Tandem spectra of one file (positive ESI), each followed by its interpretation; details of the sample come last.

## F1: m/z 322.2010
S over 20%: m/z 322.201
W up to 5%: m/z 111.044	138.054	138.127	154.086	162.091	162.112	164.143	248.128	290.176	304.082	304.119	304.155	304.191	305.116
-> Low-mass fragments fit 164.143 C11H18N+, 162.112 C7H16NO3+, 138.127 C9H16N+, 111.044 C6H7O2+. No confident formula. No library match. Elutes at 42 s.

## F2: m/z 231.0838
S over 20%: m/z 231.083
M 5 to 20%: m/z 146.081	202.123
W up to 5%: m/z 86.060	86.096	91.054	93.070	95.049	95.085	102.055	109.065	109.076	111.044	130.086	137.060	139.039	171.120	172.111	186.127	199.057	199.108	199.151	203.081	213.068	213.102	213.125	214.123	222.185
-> Low-mass fragments fit 109.076 C6H9N2+, 102.055 C4H8NO2+, 95.049 C6H7O+, 93.070 C7H9+, 91.054 C7H7+, 86.060 C4H8NO+. No confident formula. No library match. Elutes at 38 s.

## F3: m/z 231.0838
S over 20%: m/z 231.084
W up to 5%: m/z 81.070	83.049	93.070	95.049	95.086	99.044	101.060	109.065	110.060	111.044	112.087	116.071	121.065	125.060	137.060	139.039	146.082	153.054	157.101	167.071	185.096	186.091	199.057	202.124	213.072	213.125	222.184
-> Low-mass fragments fit 157.101 C12H13+, 121.065 C8H9O+, 112.087 C5H10N3+, 110.060 C6H8NO+, 101.060 C5H9O2+, 95.049 C6H7O+, 93.070 C7H9+, 81.070 C6H9+. No confident formula. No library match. Elutes at 46 s.

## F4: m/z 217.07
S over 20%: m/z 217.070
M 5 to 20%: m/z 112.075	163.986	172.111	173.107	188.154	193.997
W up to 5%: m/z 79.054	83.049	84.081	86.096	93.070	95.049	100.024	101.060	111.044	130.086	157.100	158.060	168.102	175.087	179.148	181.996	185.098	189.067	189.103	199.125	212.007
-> Low-mass fragments fit 112.075 C6H10NO+, 111.044 C6H7O2+, 101.060 C5H9O2+, 95.049 C6H7O+, 93.070 C7H9+, 83.049 C5H7O+, 79.054 C6H7+. No confident formula. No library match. Elutes at 38 s.

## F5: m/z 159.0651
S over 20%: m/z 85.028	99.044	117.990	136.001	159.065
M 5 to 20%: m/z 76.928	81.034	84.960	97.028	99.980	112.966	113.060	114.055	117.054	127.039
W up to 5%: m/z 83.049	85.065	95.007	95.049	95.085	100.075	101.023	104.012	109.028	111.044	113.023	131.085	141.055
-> Low-mass fragments fit 141.055 C7H9O3+, 127.039 C6H7O3+, 117.054 C5H9O3+, 114.055 C5H8NO2+, 113.060 C6H9O2+, 113.023 C5H5O3+, 111.044 C6H7O2+, 101.023 C4H5O3+, 99.044 C5H7O2+, 97.028 C5H5O2+, 95.049 C6H7O+, 85.065 C5H9O+, 85.028 C4H5O2+, 83.049 C5H7O+, 81.034 C5H5O+. No confident formula. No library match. Elutes at 45 s.

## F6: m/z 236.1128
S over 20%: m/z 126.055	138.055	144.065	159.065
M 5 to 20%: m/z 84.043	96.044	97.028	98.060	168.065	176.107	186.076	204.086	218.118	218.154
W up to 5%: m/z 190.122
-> Low-mass fragments fit 144.065 C6H10NO3+, 98.060 C5H8NO+. No confident formula. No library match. Elutes at 44 s.

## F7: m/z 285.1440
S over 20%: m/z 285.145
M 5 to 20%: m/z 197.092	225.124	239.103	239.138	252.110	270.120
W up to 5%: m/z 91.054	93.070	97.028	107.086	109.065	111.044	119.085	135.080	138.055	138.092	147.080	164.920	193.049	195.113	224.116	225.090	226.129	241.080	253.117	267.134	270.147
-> Low-mass fragments fit 138.092 C8H12NO+, 138.055 C7H8NO2+, 119.085 C9H11+, 111.044 C6H7O2+, 109.065 C7H9O+, 107.086 C8H11+, 97.028 C5H5O2+, 93.070 C7H9+, 91.054 C7H7+. No confident formula. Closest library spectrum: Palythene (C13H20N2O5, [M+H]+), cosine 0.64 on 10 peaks; too weak to name it. Elutes at 44 s.

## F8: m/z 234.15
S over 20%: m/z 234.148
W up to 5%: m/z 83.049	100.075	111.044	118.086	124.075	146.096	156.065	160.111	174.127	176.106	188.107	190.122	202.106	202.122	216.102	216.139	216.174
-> Low-mass fragments fit 174.127 C12H16N+, 160.111 C11H14N+, 146.096 C10H12N+, 124.075 C7H10NO+, 118.086 C5H12NO2+, 111.044 C6H7O2+, 100.075 C5H10NO+, 83.049 C5H7O+. No confident formula. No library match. Elutes at 45 s.
